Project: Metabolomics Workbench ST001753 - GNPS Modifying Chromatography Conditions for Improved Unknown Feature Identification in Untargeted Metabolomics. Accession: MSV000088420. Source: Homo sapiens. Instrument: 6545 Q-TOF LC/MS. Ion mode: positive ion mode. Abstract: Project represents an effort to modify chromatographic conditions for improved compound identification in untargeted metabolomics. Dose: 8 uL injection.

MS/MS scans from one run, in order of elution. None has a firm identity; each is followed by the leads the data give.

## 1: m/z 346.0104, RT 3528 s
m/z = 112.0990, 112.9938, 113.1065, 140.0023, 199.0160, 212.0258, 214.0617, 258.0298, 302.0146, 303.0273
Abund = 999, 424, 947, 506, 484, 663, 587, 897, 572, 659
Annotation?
Low-mass fragments fit 113.1065 C6H13N2+.

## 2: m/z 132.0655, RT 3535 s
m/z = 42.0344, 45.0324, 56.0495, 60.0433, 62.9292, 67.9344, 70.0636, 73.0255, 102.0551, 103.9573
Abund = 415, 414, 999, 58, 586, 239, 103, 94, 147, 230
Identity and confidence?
Likely formula C5H9NO3 ([M+H]+, ion C5H10NO3+).
Fragment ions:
  42.0344 C2H4N+ (loss of C3H6O3)
  45.0324 C2H5O+ (loss of C3H5NO2)
  56.0495 C3H6N+ (loss of C2H4O3)
  60.0433 C2H6NO+ (loss of C3H4O2)
  102.0551 C4H8NO2+ (loss of CH2O)

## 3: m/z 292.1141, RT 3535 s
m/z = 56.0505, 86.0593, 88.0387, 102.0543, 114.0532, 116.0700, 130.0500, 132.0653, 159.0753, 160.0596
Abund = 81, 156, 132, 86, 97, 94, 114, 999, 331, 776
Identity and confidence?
Tentatively NC(=O)CN(CCN(CC(=O)O)CC(=O)O)CC(=O)O (C10H17N3O7, [M+H]+). Class: Carboxylic acids and derivatives.
Chance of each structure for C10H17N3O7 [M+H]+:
  NC(=O)CN(CCN(CC(=O)O)CC(=O)O)CC(=O)O: 67%
  not listed: 33%
Fragment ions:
  56.0505 C3H6N+
  86.0593 C4H8NO+
  88.0387 C3H6NO2+
  102.0543 C4H8NO2+
  116.0700 C5H10NO2+
  130.0500 C5H8NO3+
  132.0653 C5H10NO3+
  159.0753 C6H11N2O3+
  160.0596 C6H10NO4+

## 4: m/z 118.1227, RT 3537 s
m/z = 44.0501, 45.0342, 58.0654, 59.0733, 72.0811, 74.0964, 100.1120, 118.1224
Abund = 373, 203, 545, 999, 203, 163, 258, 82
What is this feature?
[M+H]+ of C6H15NO, probably N,N-Diethylethanolamine, CCN(CC)CCO. Class: Organonitrogen compounds.
Chance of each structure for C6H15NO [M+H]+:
  N,N-Diethylethanolamine, CCN(CC)CCO: 80%
  not listed: 20%
Fragment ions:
  44.0501 C2H6N+ (loss of C4H10O)
  45.0342 C2H5O+ (loss of C4H11N)
  58.0654 C3H8N+ (loss of C3H8O)
  72.0811 C4H10N+ (loss of C2H6O)
  74.0964 C4H12N+ (loss of C2H4O)
  100.1120 C6H14N+ (loss of H2O)
  118.1224 C6H16NO+ precursor

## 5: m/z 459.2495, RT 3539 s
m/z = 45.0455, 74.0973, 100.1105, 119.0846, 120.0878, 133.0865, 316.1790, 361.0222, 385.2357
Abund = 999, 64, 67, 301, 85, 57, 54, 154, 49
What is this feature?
Low-mass fragments fit 133.0865 C6H13O3+, 74.0973 C4H12N+. Formula candidates: C25H35N2O6+ (score 0.16, explains 60%).

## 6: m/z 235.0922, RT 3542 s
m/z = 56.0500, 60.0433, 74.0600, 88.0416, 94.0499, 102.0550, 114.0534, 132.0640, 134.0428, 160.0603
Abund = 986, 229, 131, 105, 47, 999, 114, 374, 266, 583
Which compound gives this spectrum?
Tentatively Ethylenediaminetriacetic acid, O=C(O)CNCCN(CC(=O)O)CC(=O)O (C8H14N2O6, [M+H]+). Class: Carboxylic acids and derivatives.
Chance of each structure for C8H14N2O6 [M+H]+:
  Ethylenediaminetriacetic acid, O=C(O)CNCCN(CC(=O)O)CC(=O)O: 68%
  not listed: 32%
Fragment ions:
  56.0500 C3H6N+
  60.0433 C2H6NO+
  74.0600 C3H8NO+
  94.0499 C2H8NO3+
  102.0550 C4H8NO2+
  160.0603 C6H10NO4+ (loss of C2H5NO2)

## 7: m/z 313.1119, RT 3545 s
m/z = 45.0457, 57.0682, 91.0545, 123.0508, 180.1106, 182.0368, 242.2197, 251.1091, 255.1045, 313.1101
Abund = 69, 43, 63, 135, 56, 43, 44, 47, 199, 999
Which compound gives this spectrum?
Ion formula probably C10H18N4NaO6+. This scan alone may not settle the call.
Fragment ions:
  91.0545 C7H7+
  180.1106 C7H15N3NaO+
  255.1045 C8H16N4NaO4+ (loss of C2H2O2)
  313.1101 C10H18N4NaO6+ precursor

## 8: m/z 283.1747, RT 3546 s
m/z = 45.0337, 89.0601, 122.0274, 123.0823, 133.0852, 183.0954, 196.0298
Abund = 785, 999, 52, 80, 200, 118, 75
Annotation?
Tentatively Hexaethylene glycol, OCCOCCOCCOCCOCCOCCO (C12H26O7, [M+H]+).
Chance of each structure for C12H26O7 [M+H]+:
  Hexaethylene glycol, OCCOCCOCCOCCOCCOCCO: 67%
  not listed: 33%
Fragment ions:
  45.0337 C2H5O+
  89.0601 C4H9O2+
  133.0852 C6H13O3+

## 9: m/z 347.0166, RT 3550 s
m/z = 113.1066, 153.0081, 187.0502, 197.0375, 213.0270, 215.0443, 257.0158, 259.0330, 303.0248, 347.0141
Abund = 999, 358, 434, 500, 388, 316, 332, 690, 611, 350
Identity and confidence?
Ion formula probably C12H7ClF3N4O3+. This scan alone may not settle the call.
Fragment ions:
  153.0081 C6H4ClN3+•
  187.0502 C10H7N2O2+
  213.0270 C9H4F3N2O+
  215.0443 C11H7N2O3+
  257.0158 C10H4F3N2O3+ (loss of C2H3ClN2)
  259.0330 C10H6F3N2O3+ (loss of C2HClN2)
  303.0248 C11H7ClF3N4O+ (loss of CO2)
  347.0141 C12H7ClF3N4O3+ precursor

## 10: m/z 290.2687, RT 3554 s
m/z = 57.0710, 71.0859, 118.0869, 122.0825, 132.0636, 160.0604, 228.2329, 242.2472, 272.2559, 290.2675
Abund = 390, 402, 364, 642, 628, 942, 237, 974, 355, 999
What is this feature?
Ion formula probably C16H36NO3+.

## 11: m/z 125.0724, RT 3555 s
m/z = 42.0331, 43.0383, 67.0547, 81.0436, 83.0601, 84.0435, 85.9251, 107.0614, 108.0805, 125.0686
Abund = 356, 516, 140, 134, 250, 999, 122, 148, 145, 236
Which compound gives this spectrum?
Neutral losses: H2O to 107.0614. Low-mass fragments fit 83.0601 C4H7N2+, 67.0547 C5H7+.

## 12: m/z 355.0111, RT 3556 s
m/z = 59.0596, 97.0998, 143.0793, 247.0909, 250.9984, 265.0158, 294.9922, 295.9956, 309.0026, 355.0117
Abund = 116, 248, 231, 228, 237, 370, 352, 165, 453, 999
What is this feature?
Low-mass fragments fit 59.0596 C2H7N2+.

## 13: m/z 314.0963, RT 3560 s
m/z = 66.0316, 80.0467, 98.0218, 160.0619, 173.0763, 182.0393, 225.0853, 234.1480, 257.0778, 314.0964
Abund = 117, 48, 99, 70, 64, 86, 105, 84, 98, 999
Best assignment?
Likely formula C10H17N3O7 ([M+Na]+, ion C10H17N3NaO7+). Class: Carboxylic acids and derivatives. This scan alone may not settle the call.
Chance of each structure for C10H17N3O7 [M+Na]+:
  NC(=O)CN(CCN(CC(=O)O)CC(=O)O)CC(=O)O: 38%
  O=C(O)CNC(=O)CNCCN(CC(=O)O)CC(=O)O (in silico): 3%
  not listed: 59%
Fragment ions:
  66.0316 C2H5NNa+
  80.0467 C3H7NNa+
  98.0218 C2H5NNaO2+
  160.0619 C9H8N2O+•
  257.0778 C10H13N2O6+ (loss of H4NNaO)
  314.0964 C10H17N3NaO7+ precursor

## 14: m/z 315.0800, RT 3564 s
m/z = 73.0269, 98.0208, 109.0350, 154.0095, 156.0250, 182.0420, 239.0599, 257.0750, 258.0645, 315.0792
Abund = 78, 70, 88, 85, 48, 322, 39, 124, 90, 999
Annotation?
[M+Na]+ of C10H16N2O8, probably EDTA, O=C(O)CN(CCN(CC(=O)O)CC(=O)O)CC(=O)O. This scan alone may not settle the call.
Chance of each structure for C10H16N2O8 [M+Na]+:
  EDTA, O=C(O)CN(CCN(CC(=O)O)CC(=O)O)CC(=O)O: 79%
  not listed: 21%
Fragment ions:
  98.0208 C2H5NNaO2+
  182.0420 C6H9NNaO4+
  315.0792 C10H16N2NaO8+ precursor

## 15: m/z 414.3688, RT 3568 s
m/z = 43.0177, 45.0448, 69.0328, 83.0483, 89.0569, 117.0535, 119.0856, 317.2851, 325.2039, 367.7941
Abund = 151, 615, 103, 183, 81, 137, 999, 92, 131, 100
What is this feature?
Low-mass fragments fit 119.0856 C9H11+, 117.0535 C5H9O3+, 43.0177 C2H3O+. Formula candidates: C23H48N3O3+ (score 0.43, explains 62%).

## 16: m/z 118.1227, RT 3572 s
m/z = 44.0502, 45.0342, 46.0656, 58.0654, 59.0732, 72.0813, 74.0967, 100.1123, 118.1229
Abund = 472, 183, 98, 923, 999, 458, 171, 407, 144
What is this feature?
[M+H]+ of C6H15NO, probably N,N-Diethylethanolamine, CCN(CC)CCO.
Chance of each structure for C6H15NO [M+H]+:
  N,N-Diethylethanolamine, CCN(CC)CCO: 80%
  not listed: 20%
Fragment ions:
  44.0502 C2H6N+ (loss of C4H10O)
  45.0342 C2H5O+ (loss of C4H11N)
  46.0656 C2H8N+ (loss of C4H8O)
  58.0654 C3H8N+ (loss of C3H8O)
  72.0813 C4H10N+ (loss of C2H6O)
  74.0967 C4H12N+ (loss of C2H4O)
  100.1123 C6H14N+ (loss of H2O)
  118.1229 C6H16NO+ precursor

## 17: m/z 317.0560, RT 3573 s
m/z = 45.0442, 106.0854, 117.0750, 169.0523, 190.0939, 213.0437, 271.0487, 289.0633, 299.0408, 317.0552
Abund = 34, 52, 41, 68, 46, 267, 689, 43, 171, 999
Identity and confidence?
Neutral losses: CH2O2 to 271.0487. Low-mass fragments fit 106.0854 C4H12NO2+. Formula candidates: C10H13N4O6S+ (score 0.22, explains 65%).

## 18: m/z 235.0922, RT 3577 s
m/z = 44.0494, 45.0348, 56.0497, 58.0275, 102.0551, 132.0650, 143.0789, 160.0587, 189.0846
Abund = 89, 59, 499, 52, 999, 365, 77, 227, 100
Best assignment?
Tentatively Ethylenediaminetriacetic acid, O=C(O)CNCCN(CC(=O)O)CC(=O)O (C8H14N2O6, [M+H]+).
Chance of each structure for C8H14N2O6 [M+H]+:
  Ethylenediaminetriacetic acid, O=C(O)CNCCN(CC(=O)O)CC(=O)O: 70%
  not listed: 30%
Fragment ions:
  44.0494 C2H6N+
  56.0497 C3H6N+
  102.0551 C4H8NO2+
  132.0650 C5H10NO3+

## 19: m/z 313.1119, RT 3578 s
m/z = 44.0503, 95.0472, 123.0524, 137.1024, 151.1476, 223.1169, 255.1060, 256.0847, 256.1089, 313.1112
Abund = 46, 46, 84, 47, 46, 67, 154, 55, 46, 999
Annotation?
Ion formula probably C10H18N4NaO6+.
Chance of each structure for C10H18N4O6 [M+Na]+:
  Argininosuccinic acid, N=C(NCCCC(N)C(=O)O)NC(CC(=O)O)C(=O)O: 10%
  NC(=O)CN(CCN(CC(N)=O)CC(=O)O)CC(=O)O: 6%
  not listed: 84%
Fragment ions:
  44.0503 C2H6N+
  95.0472 C4H8NaO+
  123.0524 C4H8N2NaO+
  223.1169 C8H16N4NaO2+ (loss of C2H2O4)
  255.1060 C8H16N4NaO4+ (loss of C2H2O2)
  313.1112 C10H18N4NaO6+ precursor

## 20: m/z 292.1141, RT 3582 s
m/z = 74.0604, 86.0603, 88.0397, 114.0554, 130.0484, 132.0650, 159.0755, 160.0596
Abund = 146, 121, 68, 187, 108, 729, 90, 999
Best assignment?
Tentatively NC(=O)CN(CCN(CC(=O)O)CC(=O)O)CC(=O)O (C10H17N3O7, [M+H]+).
Chance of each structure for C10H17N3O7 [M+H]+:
  NC(=O)CN(CCN(CC(=O)O)CC(=O)O)CC(=O)O: 69%
  not listed: 31%
Fragment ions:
  74.0604 C3H8NO+
  86.0603 C4H8NO+
  88.0397 C3H6NO2+
  114.0554 C5H8NO2+
  132.0650 C5H10NO3+
  159.0755 C6H11N2O3+
  160.0596 C6H10NO4+

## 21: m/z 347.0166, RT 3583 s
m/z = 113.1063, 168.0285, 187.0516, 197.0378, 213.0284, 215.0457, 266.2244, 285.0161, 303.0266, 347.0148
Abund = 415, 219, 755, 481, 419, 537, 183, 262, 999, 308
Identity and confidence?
Neutral losses: CO2 to 303.0266. Low-mass fragments fit 113.1063 C6H13N2+.

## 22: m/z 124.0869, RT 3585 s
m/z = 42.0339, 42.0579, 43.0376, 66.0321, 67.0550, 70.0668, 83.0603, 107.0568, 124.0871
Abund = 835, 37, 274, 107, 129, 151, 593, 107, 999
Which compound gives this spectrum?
Composition C6H10N3+; not identified further. This scan alone may not settle the call.
Fragment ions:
  42.0339 C2H4N+ (loss of C4H6N2)
  67.0550 C5H7+ (loss of CH3N3)
  83.0603 C4H7N2+ (loss of C2H3N)
  124.0871 C6H10N3+ precursor

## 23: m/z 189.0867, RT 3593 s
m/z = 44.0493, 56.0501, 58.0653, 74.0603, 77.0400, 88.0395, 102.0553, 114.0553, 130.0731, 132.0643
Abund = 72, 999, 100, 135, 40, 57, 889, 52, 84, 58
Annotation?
Likely formula C7H12N2O4 ([M+H]+, ion C7H13N2O4+).
Chance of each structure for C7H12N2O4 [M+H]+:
  2-[3-(carboxymethyl)imidazolidin-1-yl]acetic acid, O=C(O)CN1CCN(CC(=O)O)C1: 14%
  not listed: 86%
Fragment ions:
  44.0493 C2H6N+
  56.0501 C3H6N+
  58.0653 C3H8N+
  74.0603 C3H8NO+
  88.0395 C3H6NO2+
  102.0553 C4H8NO2+ (loss of C3H5NO2)
  114.0553 C5H8NO2+ (loss of C2H5NO2)

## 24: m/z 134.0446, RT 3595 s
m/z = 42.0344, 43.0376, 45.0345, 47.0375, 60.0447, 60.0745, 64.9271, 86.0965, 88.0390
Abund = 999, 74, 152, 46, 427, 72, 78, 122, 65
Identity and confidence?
[M+H]+ of C4H7NO4, probably Iminodiacetic acid, O=C(O)CNCC(=O)O.
Chance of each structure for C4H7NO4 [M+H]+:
  Iminodiacetic acid, O=C(O)CNCC(=O)O: 74%
  not listed: 26%
Fragment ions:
  42.0344 C2H4N+ (loss of C2H4O4)
  45.0345 C2H5O+ (loss of C2H3NO3)
  60.0447 C2H6NO+ (loss of C2H2O3)
  88.0390 C3H6NO2+ (loss of CH2O2)

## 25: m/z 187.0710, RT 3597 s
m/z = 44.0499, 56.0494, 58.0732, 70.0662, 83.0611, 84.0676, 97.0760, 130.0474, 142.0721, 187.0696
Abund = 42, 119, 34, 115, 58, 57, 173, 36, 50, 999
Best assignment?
Low-mass fragments fit 97.0760 C5H9N2+, 83.0611 C4H7N2+, 56.0494 C3H6N+, 44.0499 C2H6N+.

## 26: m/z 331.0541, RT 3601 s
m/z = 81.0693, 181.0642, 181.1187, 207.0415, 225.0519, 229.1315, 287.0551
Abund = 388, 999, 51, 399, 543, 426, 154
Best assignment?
Composition C10H16KN2O8+; not identified further. Another ion of the same compound would help confirm this.

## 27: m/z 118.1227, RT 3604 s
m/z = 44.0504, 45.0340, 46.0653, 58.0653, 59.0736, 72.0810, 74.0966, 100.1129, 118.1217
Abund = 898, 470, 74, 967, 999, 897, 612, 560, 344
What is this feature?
[M+H]+ of C6H15NO, probably N,N-Diethylethanolamine, CCN(CC)CCO. Class: Organonitrogen compounds.
Chance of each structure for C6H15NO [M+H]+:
  N,N-Diethylethanolamine, CCN(CC)CCO: 80%
  not listed: 20%
Fragment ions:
  44.0504 C2H6N+ (loss of C4H10O)
  45.0340 C2H5O+ (loss of C4H11N)
  46.0653 C2H8N+ (loss of C4H8O)
  58.0653 C3H8N+ (loss of C3H8O)
  72.0810 C4H10N+ (loss of C2H6O)
  74.0966 C4H12N+ (loss of C2H4O)
  100.1129 C6H14N+ (loss of H2O)
  118.1217 C6H16NO+ precursor

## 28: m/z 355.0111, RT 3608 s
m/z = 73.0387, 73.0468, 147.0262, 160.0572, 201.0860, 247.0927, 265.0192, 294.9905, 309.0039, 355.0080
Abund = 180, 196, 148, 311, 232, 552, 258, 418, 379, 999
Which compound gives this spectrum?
Neutral losses: CH2O2 to 309.0039, C2H4O2 to 294.9905. Low-mass fragments fit 73.0387 C2H5N2O+.

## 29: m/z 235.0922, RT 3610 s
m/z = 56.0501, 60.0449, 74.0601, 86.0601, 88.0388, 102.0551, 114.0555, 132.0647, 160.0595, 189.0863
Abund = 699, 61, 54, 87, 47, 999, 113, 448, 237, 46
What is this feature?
Tentatively Ethylenediaminetriacetic acid, O=C(O)CNCCN(CC(=O)O)CC(=O)O (C8H14N2O6, [M+H]+). Class: Carboxylic acids and derivatives.
Chance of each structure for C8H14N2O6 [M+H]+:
  Ethylenediaminetriacetic acid, O=C(O)CNCCN(CC(=O)O)CC(=O)O: 70%
  not listed: 30%
Fragment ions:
  56.0501 C3H6N+
  60.0449 C2H6NO+
  74.0601 C3H8NO+
  86.0601 C4H8NO+
  88.0388 C3H6NO2+
  102.0551 C4H8NO2+
  114.0555 C5H8NO2+
  132.0647 C5H10NO3+
  160.0595 C6H10NO4+ (loss of C2H5NO2)
  189.0863 C7H13N2O4+ (loss of CH2O2)

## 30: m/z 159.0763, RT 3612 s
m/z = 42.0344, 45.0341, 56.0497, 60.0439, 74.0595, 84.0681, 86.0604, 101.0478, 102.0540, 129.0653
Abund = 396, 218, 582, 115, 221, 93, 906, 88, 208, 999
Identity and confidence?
Likely formula C6H10N2O3 ([M+H]+, ion C6H11N2O3+).
Fragment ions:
  42.0344 C2H4N+
  45.0341 C2H5O+
  56.0497 C3H6N+
  60.0439 C2H6NO+ (loss of C4H5NO2)
  74.0595 C3H8NO+ (loss of C3H3NO2)
  86.0604 C4H8NO+ (loss of C2H3NO2)
  102.0540 C4H8NO2+ (loss of C2H3NO)
  129.0653 C5H9N2O2+ (loss of CH2O)
